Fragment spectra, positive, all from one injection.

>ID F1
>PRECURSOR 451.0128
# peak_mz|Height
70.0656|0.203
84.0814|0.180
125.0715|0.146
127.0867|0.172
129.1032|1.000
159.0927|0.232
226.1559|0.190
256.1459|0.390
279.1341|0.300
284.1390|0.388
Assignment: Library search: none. No formula scored well. Small ions: 129.1032 C6H13N2O+, 125.0715 C6H9N2O+, 84.0814 C5H10N+, 70.0656 C4H8N+. It comes off at 3.6 min.

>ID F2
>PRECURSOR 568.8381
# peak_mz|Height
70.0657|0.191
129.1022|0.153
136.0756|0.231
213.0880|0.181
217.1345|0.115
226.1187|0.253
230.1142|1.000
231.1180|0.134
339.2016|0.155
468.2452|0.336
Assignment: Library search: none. No formula scored well. Small ions: 70.0657 C4H8N+. It comes off at 3.6 min.

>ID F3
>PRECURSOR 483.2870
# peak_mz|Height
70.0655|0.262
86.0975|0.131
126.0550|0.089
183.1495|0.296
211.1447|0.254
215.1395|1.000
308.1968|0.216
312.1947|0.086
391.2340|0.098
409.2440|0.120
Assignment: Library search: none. No formula scored well. Small ions: 86.0975 C5H12N+, 70.0655 C4H8N+. It comes off at 3.6 min.

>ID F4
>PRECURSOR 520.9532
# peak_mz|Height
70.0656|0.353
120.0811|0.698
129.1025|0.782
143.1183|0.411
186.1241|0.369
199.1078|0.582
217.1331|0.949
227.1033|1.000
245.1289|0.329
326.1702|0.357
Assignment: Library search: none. No formula scored well. Small ions: 120.0811 C8H10N+, 70.0656 C4H8N+. It comes off at 3.7 min.

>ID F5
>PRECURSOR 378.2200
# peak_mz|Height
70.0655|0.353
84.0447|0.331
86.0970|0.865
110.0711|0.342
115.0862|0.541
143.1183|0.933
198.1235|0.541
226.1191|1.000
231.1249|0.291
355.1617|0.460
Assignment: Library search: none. No formula scored well. Small ions: 115.0862 C5H11N2O+, 110.0711 C5H8N3+, 86.0970 C5H12N+, 84.0447 C4H6NO+, 70.0655 C4H8N+. It comes off at 3.7 min.

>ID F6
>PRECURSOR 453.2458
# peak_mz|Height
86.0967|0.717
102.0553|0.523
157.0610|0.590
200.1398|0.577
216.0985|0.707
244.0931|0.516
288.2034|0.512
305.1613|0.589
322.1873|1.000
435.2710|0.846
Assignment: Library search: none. No formula scored well. Small ions: 157.0610 C6H9N2O3+, 102.0553 C4H8NO2+, 86.0967 C5H12N+. It comes off at 3.7 min.

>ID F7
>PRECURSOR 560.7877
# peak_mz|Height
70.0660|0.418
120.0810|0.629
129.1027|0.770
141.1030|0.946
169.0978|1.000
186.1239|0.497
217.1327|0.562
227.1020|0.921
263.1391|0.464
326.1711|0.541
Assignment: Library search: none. No formula scored well. Small ions: 141.1030 C7H13N2O+, 120.0810 C8H10N+, 70.0660 C4H8N+. It comes off at 3.7 min.

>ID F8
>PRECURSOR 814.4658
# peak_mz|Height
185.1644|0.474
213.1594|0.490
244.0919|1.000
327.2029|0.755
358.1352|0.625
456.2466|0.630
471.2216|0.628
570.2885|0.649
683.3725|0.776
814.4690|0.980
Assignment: Ion formula probably C36H64N9O12+. (p = 0.69). It comes off at 3.7 min.
Peaks:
- 814.4690 = precursor
- 213.1594 = C11H21N2O2+
- 185.1644 = C10H21N2O+

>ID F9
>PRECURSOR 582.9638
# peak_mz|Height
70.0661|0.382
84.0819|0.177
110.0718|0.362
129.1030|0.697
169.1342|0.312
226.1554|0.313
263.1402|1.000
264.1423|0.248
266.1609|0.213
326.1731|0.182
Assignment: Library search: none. No formula scored well. Small ions: 129.1030 C6H13N2O+, 84.0819 C5H10N+, 70.0661 C4H8N+. It comes off at 3.7 min.

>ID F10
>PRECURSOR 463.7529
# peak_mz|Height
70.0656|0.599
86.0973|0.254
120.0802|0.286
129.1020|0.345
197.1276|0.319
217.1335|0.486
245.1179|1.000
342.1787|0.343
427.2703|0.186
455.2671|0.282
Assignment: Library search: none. No formula scored well. Small ions: 86.0973 C5H12N+, 70.0656 C4H8N+. It comes off at 3.8 min.

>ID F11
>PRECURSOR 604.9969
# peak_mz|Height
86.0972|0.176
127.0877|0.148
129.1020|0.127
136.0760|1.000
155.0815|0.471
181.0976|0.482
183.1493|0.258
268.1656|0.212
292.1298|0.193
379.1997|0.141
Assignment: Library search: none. No formula scored well. Small ions: 127.0877 C6H11N2O+, 86.0972 C5H12N+. It comes off at 3.8 min.

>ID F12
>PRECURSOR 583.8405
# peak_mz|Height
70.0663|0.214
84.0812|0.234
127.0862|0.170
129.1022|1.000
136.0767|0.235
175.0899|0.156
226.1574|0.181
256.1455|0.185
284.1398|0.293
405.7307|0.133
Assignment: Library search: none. No formula scored well. Small ions: 136.0767 C8H10NO+, 84.0812 C5H10N+, 70.0663 C4H8N+. It comes off at 3.8 min.

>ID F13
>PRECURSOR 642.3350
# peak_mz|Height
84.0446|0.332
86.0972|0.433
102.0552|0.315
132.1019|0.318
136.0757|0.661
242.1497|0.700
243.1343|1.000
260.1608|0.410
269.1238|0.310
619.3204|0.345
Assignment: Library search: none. No formula scored well. Small ions: 102.0552 C4H8NO2+, 86.0972 C5H12N+, 84.0446 C4H6NO+. It comes off at 3.9 min.

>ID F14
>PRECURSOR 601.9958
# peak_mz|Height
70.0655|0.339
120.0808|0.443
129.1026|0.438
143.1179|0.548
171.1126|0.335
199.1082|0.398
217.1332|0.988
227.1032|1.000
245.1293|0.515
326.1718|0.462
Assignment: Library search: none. No formula scored well. Small ions: 120.0808 C8H10N+, 70.0655 C4H8N+. It comes off at 3.9 min.

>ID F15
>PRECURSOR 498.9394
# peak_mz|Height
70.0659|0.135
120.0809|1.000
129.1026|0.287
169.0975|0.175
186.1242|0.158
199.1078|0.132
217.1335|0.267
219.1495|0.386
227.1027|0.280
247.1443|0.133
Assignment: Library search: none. No formula scored well. Small ions: 120.0809 C8H10N+, 70.0659 C4H8N+. It comes off at 3.9 min.

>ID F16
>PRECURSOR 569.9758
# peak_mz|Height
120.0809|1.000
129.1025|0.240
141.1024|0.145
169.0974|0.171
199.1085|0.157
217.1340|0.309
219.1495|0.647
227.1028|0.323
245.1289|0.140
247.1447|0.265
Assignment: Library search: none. No formula scored well. Small ions: 120.0809 C8H10N+. It comes off at 3.9 min.

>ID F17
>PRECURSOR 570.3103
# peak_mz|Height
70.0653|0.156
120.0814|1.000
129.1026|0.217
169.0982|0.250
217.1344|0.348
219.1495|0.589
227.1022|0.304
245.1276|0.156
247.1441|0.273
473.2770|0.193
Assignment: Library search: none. No formula scored well. Small ions: 120.0814 C8H10N+, 70.0653 C4H8N+. It comes off at 3.9 min.

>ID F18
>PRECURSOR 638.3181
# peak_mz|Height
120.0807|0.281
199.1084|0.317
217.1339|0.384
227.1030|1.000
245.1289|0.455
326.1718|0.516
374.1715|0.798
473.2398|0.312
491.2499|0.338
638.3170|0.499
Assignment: Ion C33H44N5O8+, likely [M+H]+ of C33H43N5O8; structure open. A better scan would help confirm this. (p = 0.92). It comes off at 4.0 min.
Chance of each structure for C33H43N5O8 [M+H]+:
- CC(C)C(NC(=O)C(CCC(=O)O)NC(=O)C1CCCN1C(=O)C(N)Cc1ccccc1)C(=O)NC(Cc1ccccc1)C(=O)O (in silico), p=0.20
- something else, p=0.80
Peaks:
- 638.3170 = precursor
- 491.2499 = C24H35N4O7+
- 473.2398 = C24H33N4O6+
- 374.1715 = C19H24N3O5+
- 326.1718 = C15H24N3O5+
- 245.1289 = C14H17N2O2+
- 227.1030 = C10H15N2O4+
- 217.1339 = C13H17N2O+
- 199.1084 = C9H15N2O3+
- 120.0807 = C8H10N+

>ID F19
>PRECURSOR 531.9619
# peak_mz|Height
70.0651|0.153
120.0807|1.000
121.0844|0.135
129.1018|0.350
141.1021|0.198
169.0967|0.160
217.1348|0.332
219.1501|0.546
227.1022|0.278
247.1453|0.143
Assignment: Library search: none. No formula scored well. Small ions: 120.0807 C8H10N+, 70.0651 C4H8N+. It comes off at 4.0 min.

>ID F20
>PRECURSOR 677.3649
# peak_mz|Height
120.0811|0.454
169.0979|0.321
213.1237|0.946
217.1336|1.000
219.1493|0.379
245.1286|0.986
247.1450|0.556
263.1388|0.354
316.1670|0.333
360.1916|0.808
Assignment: Likely CC(NC(=O)C(NC(=O)C(N)Cc1ccccc1)C(C)C)C(=O)N1CCCC1C(=O)NC(Cc1ccccc1)C(=O)N1CCCC1C(=O)O or a close isomer (C36H48N6O7, [M+H]+). Class: Polypeptides. (p = 0.75). It comes off at 4.0 min.
Chance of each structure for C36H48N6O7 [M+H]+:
- CC(NC(=O)C(NC(=O)C(N)Cc1ccccc1)C(C)C)C(=O)N1CCCC1C(=O)NC(Cc1ccccc1)C(=O)N1CCCC1C(=O)O, p=0.75
- something else, p=0.25
Peaks:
- 360.1916 = C19H26N3O4+
- 316.1670 = C17H22N3O3+
- 263.1388 = C14H19N2O3+
- 247.1450 = C14H19N2O2+
- 245.1286 = C14H17N2O2+
- 219.1493 = C13H19N2O+
- 217.1336 = C13H17N2O+
- 213.1237 = C10H17N2O3+
- 169.0979 = C8H13N2O2+
- 120.0811 = C8H10N+

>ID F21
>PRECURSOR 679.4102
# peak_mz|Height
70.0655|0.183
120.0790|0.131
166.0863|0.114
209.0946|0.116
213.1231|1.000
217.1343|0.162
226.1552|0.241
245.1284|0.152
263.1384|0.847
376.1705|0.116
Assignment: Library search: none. No formula scored well. Small ions: 70.0655 C4H8N+. It comes off at 4.1 min.

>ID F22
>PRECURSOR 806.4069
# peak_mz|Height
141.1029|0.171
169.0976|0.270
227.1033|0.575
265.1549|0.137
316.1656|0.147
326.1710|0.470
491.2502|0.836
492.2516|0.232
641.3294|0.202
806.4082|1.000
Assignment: Likely CC(N)C(=O)N1CCCC1C(=O)NC(Cc1ccccc1)C(=O)N1CCCC1C(=O)NC(CCC(=O)O)C(=O)NC(C(=O)NC(Cc1ccccc1)C(=O)O)C(C)C or a close isomer (C41H55N7O10, [M+H]+). Class: Carboxylic acids and derivatives. (p = 0.74). It comes off at 4.1 min.
Chance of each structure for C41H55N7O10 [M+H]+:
- CC(N)C(=O)N1CCCC1C(=O)NC(Cc1ccccc1)C(=O)N1CCCC1C(=O)NC(CCC(=O)O)C(=O)NC(C(=O)NC(Cc1ccccc1)C(=O)O)C(C)C, p=0.74
- something else, p=0.26
Peaks:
- 806.4082 = precursor
- 316.1656 = C17H22N3O3+
- 265.1549 = C14H21N2O3+
- 169.0976 = C8H13N2O2+
- 141.1029 = C7H13N2O+

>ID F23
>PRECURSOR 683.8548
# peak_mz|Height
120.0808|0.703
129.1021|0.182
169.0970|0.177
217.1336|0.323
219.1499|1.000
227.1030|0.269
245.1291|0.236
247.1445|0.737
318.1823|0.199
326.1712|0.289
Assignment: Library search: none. No formula scored well. Small ions: 120.0808 C8H10N+. It comes off at 4.1 min.

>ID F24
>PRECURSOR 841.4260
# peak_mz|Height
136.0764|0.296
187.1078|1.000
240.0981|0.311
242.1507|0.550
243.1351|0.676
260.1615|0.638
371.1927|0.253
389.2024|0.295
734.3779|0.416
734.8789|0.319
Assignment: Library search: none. No formula scored well. Small ions: 136.0764 C8H10NO+. It comes off at 4.2 min.

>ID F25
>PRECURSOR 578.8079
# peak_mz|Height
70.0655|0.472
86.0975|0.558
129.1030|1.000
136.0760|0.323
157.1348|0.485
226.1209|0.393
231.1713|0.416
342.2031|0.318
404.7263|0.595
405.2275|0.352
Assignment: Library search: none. No formula scored well. Small ions: 157.1348 C8H17N2O+, 129.1030 C6H13N2O+, 86.0975 C5H12N+, 70.0655 C4H8N+. It comes off at 4.2 min.

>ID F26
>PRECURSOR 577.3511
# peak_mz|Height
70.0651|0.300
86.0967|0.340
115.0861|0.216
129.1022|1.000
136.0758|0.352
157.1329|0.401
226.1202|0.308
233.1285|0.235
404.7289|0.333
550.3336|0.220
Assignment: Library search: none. No formula scored well. Small ions: 115.0861 C5H11N2O+, 86.0967 C5H12N+, 70.0651 C4H8N+. It comes off at 4.2 min.

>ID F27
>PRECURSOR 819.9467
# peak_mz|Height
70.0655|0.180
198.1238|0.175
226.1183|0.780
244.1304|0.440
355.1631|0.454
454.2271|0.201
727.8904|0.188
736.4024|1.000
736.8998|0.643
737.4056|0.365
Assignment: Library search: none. No formula scored well. Small ions: 70.0655 C4H8N+. It comes off at 4.3 min.

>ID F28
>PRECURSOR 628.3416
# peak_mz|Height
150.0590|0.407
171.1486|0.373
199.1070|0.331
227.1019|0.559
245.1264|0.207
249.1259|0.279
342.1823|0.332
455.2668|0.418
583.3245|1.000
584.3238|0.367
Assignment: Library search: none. No formula scored well. It comes off at 4.3 min.

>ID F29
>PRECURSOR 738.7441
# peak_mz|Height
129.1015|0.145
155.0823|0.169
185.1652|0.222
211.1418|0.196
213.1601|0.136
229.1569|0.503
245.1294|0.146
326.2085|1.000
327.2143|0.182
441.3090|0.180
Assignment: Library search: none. No formula scored well. It comes off at 4.4 min.

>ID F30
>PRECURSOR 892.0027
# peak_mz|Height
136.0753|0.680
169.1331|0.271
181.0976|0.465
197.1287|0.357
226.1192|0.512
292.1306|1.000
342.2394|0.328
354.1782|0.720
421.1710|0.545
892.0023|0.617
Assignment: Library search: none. No formula scored well. It comes off at 4.4 min.

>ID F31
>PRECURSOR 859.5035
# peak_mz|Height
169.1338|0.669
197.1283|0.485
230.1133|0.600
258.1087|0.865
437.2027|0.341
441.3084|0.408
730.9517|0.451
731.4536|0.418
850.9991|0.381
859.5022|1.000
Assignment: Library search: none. No formula scored well. It comes off at 4.4 min.

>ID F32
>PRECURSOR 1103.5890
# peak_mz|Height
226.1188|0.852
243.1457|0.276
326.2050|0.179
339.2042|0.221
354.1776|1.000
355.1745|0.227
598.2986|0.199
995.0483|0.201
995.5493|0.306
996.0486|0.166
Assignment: Ion formula probably C54H79N12O13+. (p = 0.66). It comes off at 4.5 min.
Peaks:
- 243.1457 = C10H19N4O3+
- 226.1188 = C10H16N3O3+

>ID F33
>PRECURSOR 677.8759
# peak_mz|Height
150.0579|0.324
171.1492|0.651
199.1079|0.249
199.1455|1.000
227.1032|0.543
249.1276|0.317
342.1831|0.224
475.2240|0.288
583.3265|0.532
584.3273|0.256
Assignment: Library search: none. No formula scored well. It comes off at 4.5 min.

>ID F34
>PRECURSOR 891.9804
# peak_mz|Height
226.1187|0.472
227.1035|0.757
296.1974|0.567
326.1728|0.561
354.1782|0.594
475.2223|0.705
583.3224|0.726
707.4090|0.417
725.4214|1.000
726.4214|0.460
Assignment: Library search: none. No formula scored well. It comes off at 4.5 min.

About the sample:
Source given for the study: food metagenome
MS platform: maXis
Preparation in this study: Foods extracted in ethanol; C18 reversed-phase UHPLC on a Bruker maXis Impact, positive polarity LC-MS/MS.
Run details: extract: ethanol; dose: 10x dilution; material: food; method: C18 RP-UHPLC, positive mode, maXis Impact
Title: FOOD Project - Plate 1
